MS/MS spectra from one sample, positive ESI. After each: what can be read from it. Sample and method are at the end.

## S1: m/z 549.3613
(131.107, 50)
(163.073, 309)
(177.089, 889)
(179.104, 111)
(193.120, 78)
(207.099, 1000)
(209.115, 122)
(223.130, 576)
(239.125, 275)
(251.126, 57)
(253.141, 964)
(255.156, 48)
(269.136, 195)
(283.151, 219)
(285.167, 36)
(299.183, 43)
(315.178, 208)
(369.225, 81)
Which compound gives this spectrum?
Candidate ion formulas, none certain: C26H54NaO10+ (score 0.12, explains 95%). RT = 7.5 min

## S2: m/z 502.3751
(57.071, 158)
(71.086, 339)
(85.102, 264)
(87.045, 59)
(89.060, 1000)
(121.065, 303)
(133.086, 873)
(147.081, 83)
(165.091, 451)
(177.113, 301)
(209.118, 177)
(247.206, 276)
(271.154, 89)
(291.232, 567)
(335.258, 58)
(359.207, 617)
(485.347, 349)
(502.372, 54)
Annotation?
Tentatively CCCCCCCCCc1ccc(OCCOCCOCCOCCOCCOCCO)cc1 or a related isomer (C27H48O7, [M+NH4]+). Class: Benzene and substituted derivatives. RT = 7.3 min.
Possible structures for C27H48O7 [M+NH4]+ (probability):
CCCCCCC(C)(C)c1ccc(OCCOCCOCCOCCOCCOCCO)cc1: 0.21
CCCCCCCCCc1ccc(OCCOCCOCCOCCOCCOCCO)cc1: 0.14
none of these: 0.65
Fragment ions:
502.372 = C27H52NO7+ (precursor)
485.347 = C27H49O7+ (loss of NH3)
359.207 = C18H31O7+ (loss of C9H21N)
271.154 = C14H23O5+
247.206 = C17H27O+
209.118 = C12H17O3+
165.091 = C10H13O2+
147.081 = C10H11O+
121.065 = C8H9O+
87.045 = C4H7O2+
85.102 = C6H13+
71.086 = C5H11+
57.071 = C4H9+

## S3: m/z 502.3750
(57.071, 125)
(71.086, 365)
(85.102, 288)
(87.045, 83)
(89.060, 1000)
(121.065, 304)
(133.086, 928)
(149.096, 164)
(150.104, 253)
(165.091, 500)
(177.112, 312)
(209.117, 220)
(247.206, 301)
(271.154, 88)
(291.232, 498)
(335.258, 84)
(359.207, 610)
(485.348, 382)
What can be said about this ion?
Tentatively CCCCCCCCCc1ccc(OCCOCCOCCOCCOCCOCCO)cc1 or a related isomer (C27H48O7, [M+NH4]+). Class: Benzene and substituted derivatives. RT = 7.3 min.
Possible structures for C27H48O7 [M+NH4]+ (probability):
CCCCCCC(C)(C)c1ccc(OCCOCCOCCOCCOCCOCCO)cc1: 0.21
CCCCCCCCCc1ccc(OCCOCCOCCOCCOCCOCCO)cc1: 0.14
none of these: 0.65
Fragment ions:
485.348 = C27H49O7+ (loss of NH3)
359.207 = C18H31O7+ (loss of C9H21N)
271.154 = C14H23O5+
247.206 = C17H27O+
209.117 = C12H17O3+
165.091 = C10H13O2+
150.104 = C10H14O+•
149.096 = C10H13O+
121.065 = C8H9O+
87.045 = C4H7O2+
85.102 = C6H13+
71.086 = C5H11+
57.071 = C4H9+

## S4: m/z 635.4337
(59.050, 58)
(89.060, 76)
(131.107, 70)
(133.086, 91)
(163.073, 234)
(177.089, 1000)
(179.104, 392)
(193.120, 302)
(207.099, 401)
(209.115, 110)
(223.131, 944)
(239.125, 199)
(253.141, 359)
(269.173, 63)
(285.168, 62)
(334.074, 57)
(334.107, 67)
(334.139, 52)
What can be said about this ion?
Fragments with one fitting formula: 131.107 C7H15O2+, 89.060 C4H9O2+, 59.050 C3H7O+. RT = 7.4 min

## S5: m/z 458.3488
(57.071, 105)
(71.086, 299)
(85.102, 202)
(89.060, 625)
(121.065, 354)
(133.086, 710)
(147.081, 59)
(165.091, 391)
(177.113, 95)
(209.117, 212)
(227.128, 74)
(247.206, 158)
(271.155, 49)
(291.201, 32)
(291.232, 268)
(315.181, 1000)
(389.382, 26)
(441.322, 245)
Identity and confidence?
Tentatively CCCCCCCCCc1ccc(OCCOCCOCCOCCOCCO)cc1 or a related isomer (C25H44O6, [M+NH4]+). Class: Benzene and substituted derivatives. RT = 7.3 min.
Possible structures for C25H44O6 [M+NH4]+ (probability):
CCCCCCC(C)(C)c1ccc(OCCOCCOCCOCCOCCO)cc1: 0.28
CCCCCCCCCc1ccc(OCCOCCOCCOCCOCCO)cc1: 0.14
none of these: 0.58
Fragment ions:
441.322 = C25H45O6+ (loss of NH3)
315.181 = C16H27O6+ (loss of C9H21N)
271.155 = C14H23O5+ (loss of C11H25NO)
247.206 = C17H27O+
227.128 = C12H19O4+
209.117 = C12H17O3+
165.091 = C10H13O2+
147.081 = C10H11O+
121.065 = C8H9O+
85.102 = C6H13+
71.086 = C5H11+
57.071 = C4H9+

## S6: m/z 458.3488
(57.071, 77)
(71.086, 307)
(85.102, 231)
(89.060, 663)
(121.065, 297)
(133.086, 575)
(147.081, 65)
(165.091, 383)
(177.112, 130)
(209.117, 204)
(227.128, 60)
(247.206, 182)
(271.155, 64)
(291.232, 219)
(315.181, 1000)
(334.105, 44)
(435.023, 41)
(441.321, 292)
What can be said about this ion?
Tentatively CCCCCCCCCc1ccc(OCCOCCOCCOCCOCCO)cc1 or a related isomer (C25H44O6, [M+NH4]+). Class: Benzene and substituted derivatives. RT = 7.4 min.
Possible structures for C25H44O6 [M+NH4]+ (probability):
CCCCCCC(C)(C)c1ccc(OCCOCCOCCOCCOCCO)cc1: 0.28
CCCCCCCCCc1ccc(OCCOCCOCCOCCOCCO)cc1: 0.14
none of these: 0.58
Fragment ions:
441.321 = C25H45O6+ (loss of NH3)
315.181 = C16H27O6+ (loss of C9H21N)
271.155 = C14H23O5+ (loss of C11H25NO)
247.206 = C17H27O+
227.128 = C12H19O4+
209.117 = C12H17O3+
165.091 = C10H13O2+
147.081 = C10H11O+
121.065 = C8H9O+
85.102 = C6H13+
71.086 = C5H11+
57.071 = C4H9+

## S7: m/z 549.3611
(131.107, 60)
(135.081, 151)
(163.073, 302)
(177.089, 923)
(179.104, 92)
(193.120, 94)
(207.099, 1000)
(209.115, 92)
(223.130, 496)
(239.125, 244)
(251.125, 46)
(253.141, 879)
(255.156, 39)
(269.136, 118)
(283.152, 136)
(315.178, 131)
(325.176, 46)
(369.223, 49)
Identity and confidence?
Fragments with one fitting formula: 135.081 C9H11O+. Candidate ion formulas, none certain: C26H54NaO10+ (score 0.13, explains 95%). RT = 7.5 min

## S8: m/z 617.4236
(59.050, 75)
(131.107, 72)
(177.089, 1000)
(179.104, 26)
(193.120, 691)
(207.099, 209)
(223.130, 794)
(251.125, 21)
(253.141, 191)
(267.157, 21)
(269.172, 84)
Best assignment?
Fragments with one fitting formula: 59.050 C3H7O+. RT = 7.5 min

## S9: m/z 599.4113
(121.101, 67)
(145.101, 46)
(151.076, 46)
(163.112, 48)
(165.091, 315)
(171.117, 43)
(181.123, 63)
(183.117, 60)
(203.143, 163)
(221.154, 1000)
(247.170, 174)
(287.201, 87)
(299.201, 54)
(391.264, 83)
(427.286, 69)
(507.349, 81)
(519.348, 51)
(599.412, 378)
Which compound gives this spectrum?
Tentative composition C40H55O4+. Class: Prenol lipids. RT = 7.4 min.
Fragment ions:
599.412 = C40H55O4+ (precursor)
519.348 = C34H47O4+ (loss of C6H8)
507.349 = C33H47O4+ (loss of C7H8)
427.286 = C27H39O4+ (loss of C13H16)
391.264 = C27H35O2+
299.201 = C20H27O2+
287.201 = C19H27O2+
247.170 = C16H23O2+
221.154 = C14H21O2+
203.143 = C14H19O+
183.117 = C14H15+
181.123 = C11H17O2+
171.117 = C13H15+
165.091 = C10H13O2+
163.112 = C11H15O+
151.076 = C9H11O2+
145.101 = C11H13+
121.101 = C9H13+

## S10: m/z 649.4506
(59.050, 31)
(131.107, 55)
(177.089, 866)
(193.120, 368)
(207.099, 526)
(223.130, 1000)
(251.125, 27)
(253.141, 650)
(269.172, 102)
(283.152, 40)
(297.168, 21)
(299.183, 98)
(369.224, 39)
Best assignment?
Fragments with one fitting formula: 131.107 C7H15O2+. Candidate ion formulas, none certain: C32H66NaO11+ (score 0.15, explains 95%). RT = 7.4 min

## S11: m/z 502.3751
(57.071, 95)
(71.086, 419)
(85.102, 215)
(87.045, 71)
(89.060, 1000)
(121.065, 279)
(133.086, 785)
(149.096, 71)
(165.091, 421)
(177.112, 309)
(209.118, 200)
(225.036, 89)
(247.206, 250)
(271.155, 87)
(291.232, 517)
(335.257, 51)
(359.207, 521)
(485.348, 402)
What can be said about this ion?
Tentatively CCCCCCCCCc1ccc(OCCOCCOCCOCCOCCOCCO)cc1 or a related isomer (C27H48O7, [M+NH4]+). Class: Benzene and substituted derivatives. RT = 7.4 min.
Possible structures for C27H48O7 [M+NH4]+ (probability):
CCCCCCC(C)(C)c1ccc(OCCOCCOCCOCCOCCOCCO)cc1: 0.21
CCCCCCCCCc1ccc(OCCOCCOCCOCCOCCOCCO)cc1: 0.14
none of these: 0.65
Fragment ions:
485.348 = C27H49O7+ (loss of NH3)
359.207 = C18H31O7+ (loss of C9H21N)
271.155 = C14H23O5+
247.206 = C17H27O+
209.118 = C12H17O3+
165.091 = C10H13O2+
149.096 = C10H13O+
121.065 = C8H9O+
87.045 = C4H7O2+
85.102 = C6H13+
71.086 = C5H11+
57.071 = C4H9+

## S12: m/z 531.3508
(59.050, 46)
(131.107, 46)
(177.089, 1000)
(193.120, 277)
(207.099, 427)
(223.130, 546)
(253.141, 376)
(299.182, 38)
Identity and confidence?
Candidate ion formulas, none certain: C26H52NaO9+ (score 0.24, explains 100%). RT = 7.4 min

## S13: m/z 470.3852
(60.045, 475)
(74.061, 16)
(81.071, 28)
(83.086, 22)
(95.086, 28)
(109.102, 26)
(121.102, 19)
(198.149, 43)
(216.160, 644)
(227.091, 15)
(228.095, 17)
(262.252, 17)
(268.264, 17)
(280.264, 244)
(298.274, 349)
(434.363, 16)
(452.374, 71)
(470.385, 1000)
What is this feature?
A weak lead: Cer 27:2;O4, C27H51NO5, [M+H]+. RT = 7.3 min.
Fragment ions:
470.385 = C27H52NO5+ (precursor)
452.374 = C27H50NO4+ (loss of H2O)
298.274 = C18H36NO2+ (loss of C9H16O3)
280.264 = C18H34NO+ (loss of C9H18O4)
216.160 = C11H22NO3+
198.149 = C11H20NO2+
109.102 = C8H13+
95.086 = C7H11+
81.071 = C6H9+
60.045 = C2H6NO+

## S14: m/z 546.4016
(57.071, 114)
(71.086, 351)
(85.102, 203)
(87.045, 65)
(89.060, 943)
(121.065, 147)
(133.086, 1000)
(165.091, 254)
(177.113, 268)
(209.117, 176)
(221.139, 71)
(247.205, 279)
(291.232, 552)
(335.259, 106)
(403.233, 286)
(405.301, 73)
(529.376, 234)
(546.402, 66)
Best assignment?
Tentatively CCCCCCCCCc1ccc(OCCOCCOCCOCCOCCOCCOCCO)cc1 or a related isomer (C29H52O8, [M+NH4]+). Class: Benzene and substituted derivatives. RT = 7.3 min.
Possible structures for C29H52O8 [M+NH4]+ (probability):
CCCCCCCCCc1ccc(OCCOCCOCCOCCOCCOCCOCCO)cc1: 0.22
CCCCCCC(C)(C)c1ccc(OCCOCCOCCOCCOCCOCCOCCO)cc1: 0.18
none of these: 0.60
Fragment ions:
546.402 = C29H56NO8+ (precursor)
529.376 = C29H53O8+ (loss of NH3)
403.233 = C20H35O8+ (loss of C9H21N)
291.232 = C19H31O2+
247.205 = C17H27O+
209.117 = C12H17O3+
165.091 = C10H13O2+
121.065 = C8H9O+
87.045 = C4H7O2+
85.102 = C6H13+
71.086 = C5H11+
57.071 = C4H9+

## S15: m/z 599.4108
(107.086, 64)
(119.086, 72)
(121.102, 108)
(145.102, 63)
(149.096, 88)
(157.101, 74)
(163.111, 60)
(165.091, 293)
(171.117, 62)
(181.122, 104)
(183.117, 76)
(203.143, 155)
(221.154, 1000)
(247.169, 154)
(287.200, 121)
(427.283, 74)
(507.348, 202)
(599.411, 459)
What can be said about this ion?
Tentative composition C40H55O4+. RT = 7.4 min.
Fragment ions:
599.411 = C40H55O4+ (precursor)
507.348 = C33H47O4+ (loss of C7H8)
427.283 = C27H39O4+ (loss of C13H16)
287.200 = C19H27O2+
247.169 = C16H23O2+
221.154 = C14H21O2+
203.143 = C14H19O+
183.117 = C14H15+
181.122 = C11H17O2+
171.117 = C13H15+
165.091 = C10H13O2+
163.111 = C11H15O+
157.101 = C12H13+
149.096 = C10H13O+
145.102 = C11H13+
121.102 = C9H13+
119.086 = C9H11+
107.086 = C8H11+

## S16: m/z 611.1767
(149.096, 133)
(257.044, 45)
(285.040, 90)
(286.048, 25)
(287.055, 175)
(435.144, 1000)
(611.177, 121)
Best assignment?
Neutral losses: C6H8O6 to 435.144. Candidate ion formulas, none certain: C31H31O13+ (score 0.74, explains 100%). Top candidate: [M+H]+ of C31H30O13. Assuming C31H31O13+: fragments: 435.144 C25H23O7+, 287.055 C15H11O6+, 285.040 C15H9O6+, 257.044 C14H9O5+, 149.096 C10H13O+. RT = 7.5 min

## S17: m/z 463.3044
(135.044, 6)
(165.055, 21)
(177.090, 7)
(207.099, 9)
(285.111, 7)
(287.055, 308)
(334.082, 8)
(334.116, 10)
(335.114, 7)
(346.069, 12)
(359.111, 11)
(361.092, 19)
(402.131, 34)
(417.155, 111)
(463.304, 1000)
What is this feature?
Ion formula C25H44NaO6+; adduct and structure open. This ion alone may not settle the call. RT = 7.4 min

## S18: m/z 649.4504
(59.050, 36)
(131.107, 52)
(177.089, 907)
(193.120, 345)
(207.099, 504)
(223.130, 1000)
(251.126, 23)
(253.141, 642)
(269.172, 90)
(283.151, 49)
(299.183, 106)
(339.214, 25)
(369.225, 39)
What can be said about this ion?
Candidate ion formulas, none certain: C32H66NaO11+ (score 0.13, explains 97%). RT = 7.4 min

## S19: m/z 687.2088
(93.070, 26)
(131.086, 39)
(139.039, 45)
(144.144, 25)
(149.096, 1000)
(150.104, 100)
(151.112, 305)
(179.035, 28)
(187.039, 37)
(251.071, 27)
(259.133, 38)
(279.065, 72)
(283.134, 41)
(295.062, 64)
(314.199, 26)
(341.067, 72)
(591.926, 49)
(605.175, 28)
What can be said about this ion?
Fragments with one fitting formula: 151.112 C10H15O+. Candidate ion formulas, none certain: C25H39N2O20+ (score 0.27, explains 90%). RT = 7.4 min

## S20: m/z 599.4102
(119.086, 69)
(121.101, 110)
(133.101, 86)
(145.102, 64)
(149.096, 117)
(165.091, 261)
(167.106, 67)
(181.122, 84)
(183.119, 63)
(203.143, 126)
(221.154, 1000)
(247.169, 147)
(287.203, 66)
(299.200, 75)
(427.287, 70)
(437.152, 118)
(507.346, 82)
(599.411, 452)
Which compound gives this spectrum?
Tentative composition C40H55O4+. Class: Prenol lipids. RT = 7.5 min.
Fragment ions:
599.411 = C40H55O4+ (precursor)
507.346 = C33H47O4+ (loss of C7H8)
427.287 = C27H39O4+ (loss of C13H16)
299.200 = C20H27O2+
287.203 = C19H27O2+
247.169 = C16H23O2+
221.154 = C14H21O2+
203.143 = C14H19O+
181.122 = C11H17O2+
165.091 = C10H13O2+
149.096 = C10H13O+
145.102 = C11H13+
133.101 = C10H13+
121.101 = C9H13+
119.086 = C9H11+

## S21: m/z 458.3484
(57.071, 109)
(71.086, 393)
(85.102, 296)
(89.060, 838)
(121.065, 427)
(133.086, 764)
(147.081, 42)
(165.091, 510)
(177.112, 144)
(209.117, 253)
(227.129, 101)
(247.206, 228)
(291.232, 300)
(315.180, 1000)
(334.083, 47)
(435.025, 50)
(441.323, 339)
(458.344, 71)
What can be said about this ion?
Tentatively CCCCCCCCCc1ccc(OCCOCCOCCOCCOCCO)cc1 or a related isomer (C25H44O6, [M+NH4]+). Class: Benzene and substituted derivatives. RT = 7.4 min.
Possible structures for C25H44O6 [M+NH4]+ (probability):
CCCCCCC(C)(C)c1ccc(OCCOCCOCCOCCOCCO)cc1: 0.28
CCCCCCCCCc1ccc(OCCOCCOCCOCCOCCO)cc1: 0.14
none of these: 0.58
Fragment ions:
458.344 = C25H48NO6+ (precursor)
441.323 = C25H45O6+ (loss of NH3)
315.180 = C16H27O6+ (loss of C9H21N)
247.206 = C17H27O+
227.129 = C12H19O4+
209.117 = C12H17O3+
165.091 = C10H13O2+
147.081 = C10H11O+
121.065 = C8H9O+
85.102 = C6H13+
71.086 = C5H11+
57.071 = C4H9+

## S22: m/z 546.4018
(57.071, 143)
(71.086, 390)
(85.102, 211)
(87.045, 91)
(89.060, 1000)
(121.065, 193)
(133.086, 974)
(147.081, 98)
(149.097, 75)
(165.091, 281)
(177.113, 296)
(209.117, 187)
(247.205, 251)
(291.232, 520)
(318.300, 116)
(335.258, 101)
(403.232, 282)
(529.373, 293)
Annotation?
Tentatively CCCCCCCCCc1ccc(OCCOCCOCCOCCOCCOCCOCCO)cc1 or a related isomer (C29H52O8, [M+NH4]+). Class: Benzene and substituted derivatives. RT = 7.3 min.
Possible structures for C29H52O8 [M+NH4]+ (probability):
CCCCCCCCCc1ccc(OCCOCCOCCOCCOCCOCCOCCO)cc1: 0.22
CCCCCCC(C)(C)c1ccc(OCCOCCOCCOCCOCCOCCOCCO)cc1: 0.18
none of these: 0.60
Fragment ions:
529.373 = C29H53O8+ (loss of NH3)
403.232 = C20H35O8+ (loss of C9H21N)
318.300 = C18H40NO3+
291.232 = C19H31O2+
247.205 = C17H27O+
209.117 = C12H17O3+
165.091 = C10H13O2+
149.097 = C10H13O+
147.081 = C10H11O+
121.065 = C8H9O+
87.045 = C4H7O2+
85.102 = C6H13+
71.086 = C5H11+
57.071 = C4H9+

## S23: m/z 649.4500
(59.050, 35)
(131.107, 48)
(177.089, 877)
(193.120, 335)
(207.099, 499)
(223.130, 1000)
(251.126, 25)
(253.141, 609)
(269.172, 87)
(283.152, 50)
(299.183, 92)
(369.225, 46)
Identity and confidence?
Candidate ion formulas, none certain: C32H66NaO11+ (score 0.16, explains 95%). RT = 7.5 min

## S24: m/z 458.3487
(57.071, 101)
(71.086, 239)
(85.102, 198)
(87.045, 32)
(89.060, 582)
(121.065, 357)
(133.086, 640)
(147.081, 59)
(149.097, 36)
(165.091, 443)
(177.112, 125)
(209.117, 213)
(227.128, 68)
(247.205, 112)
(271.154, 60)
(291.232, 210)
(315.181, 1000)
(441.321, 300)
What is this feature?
Tentatively CCCCCCCCCc1ccc(OCCOCCOCCOCCOCCO)cc1 or a related isomer (C25H44O6, [M+NH4]+). Class: Benzene and substituted derivatives. RT = 7.3 min.
Possible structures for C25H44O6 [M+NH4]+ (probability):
CCCCCCC(C)(C)c1ccc(OCCOCCOCCOCCOCCO)cc1: 0.28
CCCCCCCCCc1ccc(OCCOCCOCCOCCOCCO)cc1: 0.14
none of these: 0.58
Fragment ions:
441.321 = C25H45O6+ (loss of NH3)
315.181 = C16H27O6+ (loss of C9H21N)
271.154 = C14H23O5+ (loss of C11H25NO)
247.205 = C17H27O+
227.128 = C12H19O4+
209.117 = C12H17O3+
165.091 = C10H13O2+
147.081 = C10H11O+
121.065 = C8H9O+
85.102 = C6H13+
71.086 = C5H11+
57.071 = C4H9+

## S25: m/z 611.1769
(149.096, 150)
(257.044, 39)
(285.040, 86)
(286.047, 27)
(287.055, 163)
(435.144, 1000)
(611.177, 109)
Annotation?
Neutral losses: C6H8O6 to 435.144. Candidate ion formulas, none certain: C31H31O13+ (score 0.70, explains 100%). Top candidate: [M+H]+ of C31H30O13. Assuming C31H31O13+: fragments: 435.144 C25H23O7+, 287.055 C15H11O6+, 285.040 C15H9O6+, 149.096 C10H13O+. RT = 7.4 min

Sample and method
Organism or sample type: Mentha x piperita
Instrument: Orbitrap Fusion
Run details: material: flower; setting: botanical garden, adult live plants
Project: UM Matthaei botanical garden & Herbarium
Tags: Plant peptides
Repository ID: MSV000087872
